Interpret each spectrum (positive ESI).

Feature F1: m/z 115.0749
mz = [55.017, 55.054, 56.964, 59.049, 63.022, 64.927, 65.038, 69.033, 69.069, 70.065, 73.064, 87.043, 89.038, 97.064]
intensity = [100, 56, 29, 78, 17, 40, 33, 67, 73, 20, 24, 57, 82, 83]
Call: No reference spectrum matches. No confident formula. Mass differences fit H2O to 97.064, C2H4 to 87.043, CH2O2 to 69.069, C2H6O to 69.033. By mass alone: 97.064 C6H9O+, 87.043 C4H7O2+, 73.064 C4H9O+, 69.069 C5H9+, 69.033 C4H5O+, 59.049 C3H7O+, 55.054 C4H7+, 55.017 C3H3O+. Retention time: 5.7 min.

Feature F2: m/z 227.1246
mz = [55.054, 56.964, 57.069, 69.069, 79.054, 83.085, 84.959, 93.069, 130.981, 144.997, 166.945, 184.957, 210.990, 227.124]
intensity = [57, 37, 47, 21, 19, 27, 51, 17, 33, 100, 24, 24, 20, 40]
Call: Ion formula probably C10H20NaO4+. A better scan would help confirm this. Retention time: 5.7 min.

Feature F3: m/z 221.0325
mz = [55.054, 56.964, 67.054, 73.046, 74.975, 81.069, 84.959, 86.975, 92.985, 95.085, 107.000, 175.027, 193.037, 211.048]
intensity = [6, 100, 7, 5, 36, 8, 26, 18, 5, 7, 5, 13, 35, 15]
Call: Probably not a sample metabolite as such: calcium adduct ion, CaC6H13O6+. Retention time: 5.7 min.

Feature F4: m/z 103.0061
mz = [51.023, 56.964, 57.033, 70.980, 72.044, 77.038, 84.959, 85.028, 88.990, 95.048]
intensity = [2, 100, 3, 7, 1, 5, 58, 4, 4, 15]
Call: Likely inorganic or metal-containing ion. Retention time: 5.7 min.

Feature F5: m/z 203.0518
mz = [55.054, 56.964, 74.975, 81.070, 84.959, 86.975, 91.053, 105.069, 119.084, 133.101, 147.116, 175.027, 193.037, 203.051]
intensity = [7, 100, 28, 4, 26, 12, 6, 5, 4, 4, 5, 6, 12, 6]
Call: Probably not a sample metabolite as such: calcium adduct ion, CaC6H15N2OS+. Retention time: 5.7 min.

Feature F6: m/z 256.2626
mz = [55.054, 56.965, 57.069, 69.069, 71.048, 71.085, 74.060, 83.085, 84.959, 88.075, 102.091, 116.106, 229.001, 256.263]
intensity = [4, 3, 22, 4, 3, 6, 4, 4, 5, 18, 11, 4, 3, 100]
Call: Likely Palmitamide, CCCCCCCCCCCCCCCC(N)=O or a close isomer (C16H33NO, [M+H]+). Likely class: Fatty Acyls. Retention time: 5.7 min.
Chance of each structure for C16H33NO [M+H]+: Palmitamide, CCCCCCCCCCCCCCCC(N)=O 0.85 | other 0.15

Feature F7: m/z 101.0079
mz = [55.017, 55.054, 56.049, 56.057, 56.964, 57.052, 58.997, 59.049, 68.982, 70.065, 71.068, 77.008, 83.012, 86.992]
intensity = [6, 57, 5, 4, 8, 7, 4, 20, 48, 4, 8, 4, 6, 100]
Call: Probably not a sample metabolite as such: magnesium adduct ion, MgC2H5O3+. Retention time: 5.7 min.

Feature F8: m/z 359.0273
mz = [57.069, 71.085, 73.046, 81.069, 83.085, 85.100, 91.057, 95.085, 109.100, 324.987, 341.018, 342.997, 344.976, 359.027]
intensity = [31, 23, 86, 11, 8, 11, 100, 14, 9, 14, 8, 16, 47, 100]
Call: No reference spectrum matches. No confident formula. By mass alone: 109.100 C8H13+, 95.085 C7H11+, 85.100 C6H13+, 83.085 C6H11+, 81.069 C6H9+, 71.085 C5H11+, 57.069 C4H9+. Retention time: 5.7 min.

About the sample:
Organism: Homo sapiens
Instrument: Orbitrap Fusion Lumos
Study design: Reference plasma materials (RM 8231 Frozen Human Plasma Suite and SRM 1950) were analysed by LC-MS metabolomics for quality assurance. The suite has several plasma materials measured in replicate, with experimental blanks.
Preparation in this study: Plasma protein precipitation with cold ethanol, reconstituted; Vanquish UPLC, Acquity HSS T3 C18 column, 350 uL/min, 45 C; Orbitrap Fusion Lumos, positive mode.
Sample: extract: cold ethanol protein precipitation; material: plasma (NIST SRM 1950); method: C18 HSS T3, positive mode
Dataset: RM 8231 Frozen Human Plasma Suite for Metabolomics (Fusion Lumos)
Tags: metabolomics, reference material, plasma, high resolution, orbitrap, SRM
